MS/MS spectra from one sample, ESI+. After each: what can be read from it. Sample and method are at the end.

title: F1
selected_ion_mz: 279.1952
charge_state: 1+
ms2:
  59.0496: 10000  # C3H7O+
  81.0700: 2939  # C6H9+ loss of C11H18O3
  95.0855: 2747  # C7H11+ loss of C10H16O3
  105.0334: 3369  # C7H5O+ loss of C10H22O2
  107.0854: 1823  # C8H11+ loss of C9H16O3
  135.1167: 2052  # C10H15+ loss of C7H12O3
  197.0119: 4941
  197.0826: 2229
  215.0227: 2153
  258.1014: 7095
Assignment: Likely formula C17H26O3 ([M+H]+, ion C17H27O3+). Eluted at 3.8 min.

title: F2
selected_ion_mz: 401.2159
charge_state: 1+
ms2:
  55.0548: 3672  # C4H7+
  83.0856: 10000  # C6H11+
  97.1012: 7749  # C7H13+
  111.0804: 5986  # C7H11O+
  125.0961: 7642  # C8H13O+
  157.0861: 2053  # C8H13O3+
  175.0964: 5420  # C8H15O4+
  189.1119: 5132  # C9H17O4+
  213.1117: 2527  # C11H17O4+ loss of C9H16O4
  401.2174: 4780  # precursor
Assignment: Best ion formula, uncertain: C20H33O8+. Eluted at 3.8 min.

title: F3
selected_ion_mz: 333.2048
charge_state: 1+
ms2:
  81.0698: 682  # C6H9+
  105.0334: 1609  # C7H5O+
  123.0439: 501  # C7H7O2+
  123.0807: 849  # C8H11O+
  125.0958: 518  # C8H13O+
  189.1274: 764  # C13H17O+ loss of C7H12O3
  235.0937: 527
  264.9466: 499
  275.1627: 712
  333.2042: 10000  # precursor
Assignment: Best ion formula, uncertain: C20H29O4+. A better scan would help confirm this. Eluted at 3.8 min.

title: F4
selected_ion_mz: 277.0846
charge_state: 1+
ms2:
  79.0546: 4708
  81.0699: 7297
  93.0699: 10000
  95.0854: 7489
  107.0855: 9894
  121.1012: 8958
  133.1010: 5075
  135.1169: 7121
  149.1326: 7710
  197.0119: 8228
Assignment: Fragments with one fitting formula: 135.1169 C10H15+, 133.1010 C10H13+, 121.1012 C9H13+, 107.0855 C8H11+, 95.0854 C7H11+, 93.0699 C7H9+, 81.0699 C6H9+, 79.0546 C6H7+. Candidate ion formulas, none certain: C13H14ClN4O+ 0.24. Eluted at 3.8 min.

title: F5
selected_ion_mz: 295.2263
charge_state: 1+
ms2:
  81.0700: 6001  # C6H9+
  93.0699: 4705  # C7H9+
  95.0855: 5850  # C7H11+
  107.0855: 5522  # C8H11+ loss of C10H20O3
  109.1011: 4270  # C8H13+ loss of C10H18O3
  111.0804: 4580  # C7H11O+ loss of C11H20O2
  121.1012: 4231  # C9H13+ loss of C9H18O3
  127.1118: 4709  # C8H15O+ loss of C10H16O2
  277.2159: 10000  # C18H29O2+ loss of H2O
  295.2269: 4587  # precursor
Assignment: Likely formula C18H30O3 ([M+H]+, ion C18H31O3+). Class: Fatty Acyls. Eluted at 3.8 min.

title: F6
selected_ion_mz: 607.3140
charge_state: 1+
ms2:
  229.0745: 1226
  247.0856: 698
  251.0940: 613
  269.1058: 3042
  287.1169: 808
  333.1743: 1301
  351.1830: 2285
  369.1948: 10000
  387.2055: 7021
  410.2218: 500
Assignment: Best ion formula, uncertain: C33H43N4O7+. A better scan would help confirm this. Eluted at 3.8 min.

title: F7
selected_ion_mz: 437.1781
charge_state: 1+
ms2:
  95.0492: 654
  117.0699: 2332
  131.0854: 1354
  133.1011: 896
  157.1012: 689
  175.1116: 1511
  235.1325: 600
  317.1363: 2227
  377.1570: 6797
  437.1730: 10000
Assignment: Precursor loses C2H4O2 to 377.1570. Fragments with one fitting formula: 157.1012 C12H13+, 133.1011 C10H13+, 131.0854 C10H11+, 117.0699 C9H9+, 95.0492 C6H7O+. Candidate ion formulas, none certain: C20H30NaO9+ 0.27. Eluted at 3.9 min.

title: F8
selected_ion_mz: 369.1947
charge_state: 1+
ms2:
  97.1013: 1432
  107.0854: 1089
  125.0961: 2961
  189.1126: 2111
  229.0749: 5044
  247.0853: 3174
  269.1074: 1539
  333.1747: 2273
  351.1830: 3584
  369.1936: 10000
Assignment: Precursor loses 2 H2O to 333.1747. Fragments with one fitting formula: 125.0961 C8H13O+, 107.0854 C8H11+, 97.1013 C7H13+. Eluted at 3.9 min.

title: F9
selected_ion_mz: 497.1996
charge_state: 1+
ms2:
  95.0492: 3096  # C6H7O+
  117.0699: 7432  # C9H9+
  131.0857: 2311  # C10H11+
  133.1013: 2209  # C10H13+
  157.1011: 2483  # C12H13+
  175.1119: 4187  # C12H15O+
  317.1349: 3640  # C16H22NaO5+ loss of C6H12O6
  377.1564: 5503  # C18H26NaO7+ loss of C4H8O4
  437.1778: 8032  # C20H30NaO9+ loss of C2H4O2
  497.1970: 10000  # precursor
Assignment: Likely formula C22H34O11 ([M+Na]+, ion C22H34NaO11+). Eluted at 3.9 min.

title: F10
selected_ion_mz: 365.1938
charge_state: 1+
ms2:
  80.0234: 1018
  107.0855: 739  # C8H11+
  109.0627: 675  # C5H10NaO+
  123.0416: 2834  # C5H8NaO2+
  141.0542: 908  # C7H9O3+
  149.0579: 1063  # C7H10NaO2+
  166.0965: 1276
  223.0950: 1033  # C10H16NaO4+ loss of C8H14O2
  265.1417: 1139  # C13H22NaO4+ loss of C5H8O2
  365.1929: 10000  # precursor
Assignment: Best ion formula, uncertain: C18H30NaO6+. A better scan would help confirm this. Eluted at 3.9 min.

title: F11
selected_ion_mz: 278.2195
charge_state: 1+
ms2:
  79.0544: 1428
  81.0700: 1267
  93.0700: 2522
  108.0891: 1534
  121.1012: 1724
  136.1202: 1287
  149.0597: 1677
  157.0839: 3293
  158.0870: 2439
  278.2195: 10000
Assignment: Composition C18H29O2+; not identified further. What was isolated is the M+1 isotope of that ion. Eluted at 3.9 min.

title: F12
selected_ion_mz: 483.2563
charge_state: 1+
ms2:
  80.0234: 1431
  93.0703: 511  # C7H9+
  123.0417: 10000  # C5H8NaO2+
  148.0903: 473
  167.0679: 1304  # C7H12NaO3+
  251.1259: 1761  # C12H20NaO4+
  252.2601: 594
  267.1214: 1370
  483.2552: 2161  # precursor
Assignment: Best ion formula, uncertain: C23H40NaO9+. This ion alone may not settle the call. Eluted at 3.9 min.

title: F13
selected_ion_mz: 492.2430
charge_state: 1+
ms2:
  91.0542: 1322  # C7H7+
  95.0492: 4373  # C6H7O+
  105.0698: 1434  # C8H9+
  117.0698: 8359  # C9H9+
  131.0855: 2419  # C10H11+
  133.1010: 2561  # C10H13+
  157.1010: 2871  # C12H13+
  175.1116: 10000  # C12H15O+
  235.1329: 3030  # C14H19O3+
  295.1539: 1142  # C16H23O5+ loss of C6H15NO6
Assignment: Likely formula C22H34O11 ([M+NH4]+, ion C22H38NO11+). Eluted at 3.9 min.

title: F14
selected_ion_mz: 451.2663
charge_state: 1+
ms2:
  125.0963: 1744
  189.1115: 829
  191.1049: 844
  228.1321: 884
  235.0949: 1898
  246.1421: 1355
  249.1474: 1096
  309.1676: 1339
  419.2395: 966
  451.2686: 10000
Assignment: Composition C23H40NaO7+; not identified further. A better scan would help confirm this. Eluted at 3.9 min.

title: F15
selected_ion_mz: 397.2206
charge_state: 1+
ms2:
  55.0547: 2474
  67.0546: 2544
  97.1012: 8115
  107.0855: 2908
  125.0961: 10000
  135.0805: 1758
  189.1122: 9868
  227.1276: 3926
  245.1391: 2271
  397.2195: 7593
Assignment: Fragments with one fitting formula: 135.0805 C9H11O+, 125.0961 C8H13O+, 107.0855 C8H11+, 97.1012 C7H13+, 67.0546 C5H7+. Candidate ion formulas, none certain: C21H33O7+ 0.15. Eluted at 3.9 min.

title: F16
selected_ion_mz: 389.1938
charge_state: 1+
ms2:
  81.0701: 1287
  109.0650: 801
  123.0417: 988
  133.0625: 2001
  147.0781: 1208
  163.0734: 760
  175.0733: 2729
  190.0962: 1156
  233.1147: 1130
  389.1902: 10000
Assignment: Fragments with one fitting formula: 109.0650 C7H9O+, 81.0701 C6H9+. Eluted at 3.9 min.

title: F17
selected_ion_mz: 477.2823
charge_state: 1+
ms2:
  83.0494: 692  # C5H7O+
  97.1008: 727  # C7H13+
  99.0438: 892  # C5H7O2+
  121.1010: 729  # C9H13+
  125.0960: 1234  # C8H13O+
  233.0758: 1938
  359.4428: 739
  422.0913: 731
  459.2726: 775  # C25H40NaO6+ loss of H2O
  477.2804: 10000  # precursor
Assignment: Best ion formula, uncertain: C25H42NaO7+. Eluted at 3.9 min.

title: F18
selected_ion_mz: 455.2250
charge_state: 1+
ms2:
  83.0855: 413  # C6H11+
  97.1011: 435  # C7H13+
  107.0853: 283  # C8H11+
  119.0853: 273  # C9H11+
  125.0958: 609  # C8H13O+
  189.1112: 479  # C9H17O4+
  211.0939: 1494  # C9H16NaO4+
  245.1385: 278  # C12H21O5+
  267.1199: 1476  # C12H20NaO5+ loss of C9H16O4
  455.2237: 10000  # precursor
Assignment: Best ion formula, uncertain: C21H36NaO9+. Eluted at 4.0 min.

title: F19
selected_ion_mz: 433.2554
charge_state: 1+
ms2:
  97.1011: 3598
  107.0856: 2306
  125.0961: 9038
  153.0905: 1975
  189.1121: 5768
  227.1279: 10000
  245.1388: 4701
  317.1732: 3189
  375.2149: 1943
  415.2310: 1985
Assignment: Fragments with one fitting formula: 125.0961 C8H13O+, 107.0856 C8H11+, 97.1011 C7H13+. Candidate ion formulas, none certain: C23H38NaO6+ 0.18. Eluted at 4.0 min.

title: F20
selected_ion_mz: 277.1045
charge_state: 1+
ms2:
  79.0544: 752  # C6H7+ loss of C7H11NaO5
  81.0700: 1122  # C6H9+ loss of C7H9NaO5
  93.0698: 1517  # C7H9+ loss of C6H9NaO5
  95.0855: 927  # C7H11+ loss of C6H7NaO5
  107.0855: 1040  # C8H11+ loss of C5H7NaO5
  121.1011: 1188  # C9H13+ loss of C4H5NaO5
  135.1168: 1186  # C10H15+ loss of C3H3NaO5
  149.1321: 974  # C11H17+ loss of C2HNaO5
  157.0835: 10000  # C6H14NaO3+ loss of C7H4O2
  277.1052: 1144  # precursor
Assignment: Likely formula C13H18O5 ([M+Na]+, ion C13H18NaO5+). Eluted at 4.0 min.

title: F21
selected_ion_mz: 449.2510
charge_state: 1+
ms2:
  105.0692: 2148  # C8H9+
  107.0847: 2705  # C8H11+
  125.0954: 3458  # C8H13O+
  165.0876: 2373  # C8H14NaO2+
  191.1019: 2645
  191.8246: 2384
  233.0790: 2574  # C11H14NaO4+
  267.1544: 2239
  307.1516: 10000  # C15H24NaO5+ loss of C8H14O2
  333.1674: 3070  # C17H26NaO5+ loss of C6H12O2
Assignment: Best ion formula, uncertain: C23H38NaO7+. Eluted at 4.0 min.

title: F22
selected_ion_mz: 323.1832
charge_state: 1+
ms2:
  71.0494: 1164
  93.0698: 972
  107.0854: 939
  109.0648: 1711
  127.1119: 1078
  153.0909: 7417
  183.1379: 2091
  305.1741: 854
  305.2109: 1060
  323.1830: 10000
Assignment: Precursor loses H2O to 305.1741. Fragments with one fitting formula: 153.0909 C9H13O2+, 127.1119 C8H15O+, 109.0648 C7H9O+, 107.0854 C8H11+, 93.0698 C7H9+, 71.0494 C4H7O+. Candidate ion formulas, none certain: C16H28NaO5+ 0.18. Eluted at 4.0 min.

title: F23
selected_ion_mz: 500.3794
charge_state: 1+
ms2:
  57.0339: 578  # C3H5O+
  59.0496: 10000  # C3H7O+
  117.0909: 3838  # C6H13O2+
  175.1329: 1307  # C9H19O3+
  233.1750: 574  # C12H25O4+
Assignment: [M+NH4]+ of C24H50O9, probably PPG (8), CC(O)COC(C)COC(C)COC(C)COC(C)COC(C)COC(C)COC(C)CO. Eluted at 4.0 min.
Structure candidates for C24H50O9 [M+NH4]+, most likely first: PPG (8), CC(O)COC(C)COC(C)COC(C)COC(C)COC(C)COC(C)COC(C)CO, p=72% | CC(O)COC(C)COC(C)COC(C)COCC(C)OCC(C)OCC(C)OCC(C)O, p=6% | not listed, p=22%

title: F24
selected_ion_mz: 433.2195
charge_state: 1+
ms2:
  97.1012: 803  # C7H13+
  107.0856: 415  # C8H11+
  125.0961: 1020  # C8H13O+
  189.1120: 1018  # C9H17O4+
  227.1282: 2040  # C12H19O4+
  236.1367: 547
  245.1384: 964  # C12H21O5+ loss of C10H13NaO2
  317.1724: 543  # C17H26NaO4+ loss of C5H8O3
  415.2333: 522
  433.2178: 10000  # precursor
Assignment: [M+Na]+ of C22H34O7; probably Forskolin, C=CC1(C)CC(=O)C2(O)C(C)(O1)C(OC(C)=O)C(O)C1C(C)(C)CCC(O)C12C or a near isomer. A better scan would help confirm this. Eluted at 4.0 min.
Structure candidates for C22H34O7 [M+Na]+, most likely first: Forskolin, C=CC1(C)CC(=O)C2(O)C(C)(O1)C(OC(C)=O)C(O)C1C(C)(C)CCC(O)C12C, p=43% | Botcinin K, CCCCCC=CC(=O)OC1C(C)C2OC(=O)C(C)C(O)C2(C)OC1(C)C(C)=O, p=11% | CCCC1C(=O)C2CCC3(C)CC(C)C(O3)C(O)C(O)C(C)C(=O)CC1OC2=O, p=7% | nigakihemiacetal A, COC1=CC(C)C2CC3OC(O)CC4C(C)(O)C(OC)C(O)C(C2(C)C1=O)C34C, p=4% | not listed, p=35%

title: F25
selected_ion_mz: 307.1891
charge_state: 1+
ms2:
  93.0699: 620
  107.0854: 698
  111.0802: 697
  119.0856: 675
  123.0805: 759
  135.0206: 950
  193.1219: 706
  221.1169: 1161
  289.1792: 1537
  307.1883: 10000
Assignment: Precursor loses H2O to 289.1792. Fragments with one fitting formula: 123.0805 C8H11O+, 119.0856 C9H11+, 111.0802 C7H11O+, 107.0854 C8H11+, 93.0699 C7H9+. Eluted at 4.0 min.

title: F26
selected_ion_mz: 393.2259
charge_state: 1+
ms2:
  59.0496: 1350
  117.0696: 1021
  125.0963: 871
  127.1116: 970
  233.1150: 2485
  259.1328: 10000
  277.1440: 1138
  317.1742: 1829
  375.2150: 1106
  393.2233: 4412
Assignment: Precursor loses H2O to 375.2150. Candidate ion formulas, none certain: C22H33O6+ 0.64. Under C22H33O6+: fragments: 317.1742 C19H25O4+, 277.1440 C16H21O4+, 259.1328 C16H19O3+, 127.1116 C8H15O+, 125.0963 C8H13O+, 117.0696 C9H9+, 59.0496 C3H7O+. Eluted at 4.0 min.

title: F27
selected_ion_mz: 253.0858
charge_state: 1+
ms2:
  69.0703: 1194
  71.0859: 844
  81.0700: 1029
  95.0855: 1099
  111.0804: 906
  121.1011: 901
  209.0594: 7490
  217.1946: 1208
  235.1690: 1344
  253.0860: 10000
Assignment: Likely formula C16H12O3 ([M+H]+, ion C16H13O3+). Eluted at 4.0 min.

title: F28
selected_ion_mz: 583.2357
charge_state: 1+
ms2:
  95.0492: 3674  # C6H7O+
  117.0699: 2620  # C9H9+
  143.0855: 10000  # C11H11+
  159.1173: 2211  # C12H15+
  201.1274: 5889  # C14H17O+
  343.1520: 1887  # C18H24NaO5+
  403.1720: 2854  # C20H28NaO7+ loss of C6H12O6
  463.1936: 3420  # C22H32NaO9+ loss of C4H8O4
  523.2150: 5122  # C24H36NaO11+ loss of C2H4O2
  583.2358: 5605  # precursor
Assignment: Best ion formula, uncertain: C26H40NaO13+. Eluted at 4.1 min.

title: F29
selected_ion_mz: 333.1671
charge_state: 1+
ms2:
  81.0699: 152  # C6H9+
  95.0493: 137  # C6H7O+
  95.0853: 136  # C7H11+
  107.0493: 173  # C7H7O+
  107.0860: 154  # C8H11+
  137.0583: 145
  161.0957: 191  # C11H13O+ loss of C6H13NaO4
  275.1608: 150  # C15H24NaO3+ loss of C2H2O2
  315.1949: 277
  333.1669: 10000  # precursor
Assignment: Best ion formula, uncertain: C17H26NaO5+. A better scan would help confirm this. Eluted at 4.1 min.
Structure candidates for C17H26O5 [M+Na]+, most likely first: Botrydial, CC(=O)OC1CC(C)C(C=O)C2(O)C1C(C)(C)CC2(C)C=O, p=22% | not listed, p=78%

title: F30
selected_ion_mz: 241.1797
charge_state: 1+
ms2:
  71.0858: 4746  # C5H11+ loss of C9H14O3
  81.0701: 484  # C6H9+ loss of C8H16O3
  83.0492: 840  # C5H7O+ loss of C9H18O2
  99.0441: 514  # C5H7O2+ loss of C9H18O
  99.0804: 4587  # C6H11O+ loss of C8H14O2
  107.0855: 6523  # C8H11+ loss of C6H14O3
  125.0960: 10000  # C8H13O+ loss of C6H12O2
  143.1062: 1525  # C8H15O2+ loss of C6H10O
Assignment: Likely formula C14H24O3 ([M+H]+, ion C14H25O3+). Eluted at 4.1 min.

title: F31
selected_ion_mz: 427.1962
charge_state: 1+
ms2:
  59.0496: 2124  # C3H7O+
  101.0234: 675  # C4H5O3+
  105.0334: 2130  # C7H5O+
  145.0494: 903  # C6H9O4+
  147.0438: 645  # C9H7O2+
  149.0596: 10000  # C9H9O2+
  159.0652: 1268  # C7H11O4+
  163.0753: 2233  # C10H11O2+
  193.0857: 651  # C11H13O3+
  275.1273: 1559  # C16H19O4+ loss of C5H12O5
Assignment: Best ion formula, uncertain: C21H31O9+. This ion alone may not settle the call. Eluted at 4.1 min.

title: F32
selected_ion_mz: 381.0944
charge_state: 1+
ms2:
  81.0701: 812  # C6H9+
  95.0492: 1141  # C6H7O+
  95.0852: 777  # C7H11+
  105.0706: 527  # C8H9+
  143.0852: 766  # C11H11+
  159.1160: 527  # C12H15+
  183.1168: 800  # C14H15+ loss of C5H3NaO7
  201.1269: 761
  233.0784: 10000  # C11H14NaO4+ loss of C8H4O3
  381.0942: 8403  # precursor
Assignment: Likely formula C19H18O7 ([M+Na]+, ion C19H18NaO7+). A better scan would help confirm this. Eluted at 4.1 min.

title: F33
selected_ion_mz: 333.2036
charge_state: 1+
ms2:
  60.0448: 276
  95.0856: 232  # C7H11+
  145.1012: 167  # C11H13+ loss of C7H17NaO4
  149.0956: 159  # C10H13O+ loss of C8H17NaO3
  151.1115: 172  # C10H15O+ loss of C8H15NaO3
  159.1174: 159  # C12H15+ loss of C6H15NaO4
  163.1116: 181  # C11H15O+ loss of C7H15NaO3
  195.0987: 266  # C9H16NaO3+ loss of C9H14O
  315.1960: 256
  333.2033: 10000  # precursor
Assignment: Best ion formula, uncertain: C18H30NaO4+. A better scan would help confirm this. Eluted at 4.2 min.

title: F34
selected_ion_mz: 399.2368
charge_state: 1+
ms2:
  67.0545: 6519  # C5H7+
  83.0857: 2198  # C6H11+
  97.1012: 6416  # C7H13+
  107.0854: 1902  # C8H11+
  109.1012: 10000  # C8H13+
  125.0960: 6538  # C8H13O+
  173.1173: 1978  # C9H17O3+
  189.1119: 4851  # C9H17O4+
  227.1271: 2249  # C12H19O4+ loss of C9H16O3
  399.2386: 4480  # precursor
Assignment: Likely formula C21H34O7 ([M+H]+, ion C21H35O7+). Eluted at 4.2 min.

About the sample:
Source: Homo sapiens
Acquired on: Q Exactive
Study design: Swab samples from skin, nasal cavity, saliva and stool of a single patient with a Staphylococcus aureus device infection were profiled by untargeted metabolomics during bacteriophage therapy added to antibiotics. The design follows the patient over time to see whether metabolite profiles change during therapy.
This injection: method: C18 reverse phase, positive ESI, Q Exactive; material: nasal cavity swab; time: day 1; clinical group: Staphylococcus aureus device infection; extract: ethanol-water (1:1); treatment: bacteriophage therapy with antibiotics
Project: Bacteriophage
Keywords: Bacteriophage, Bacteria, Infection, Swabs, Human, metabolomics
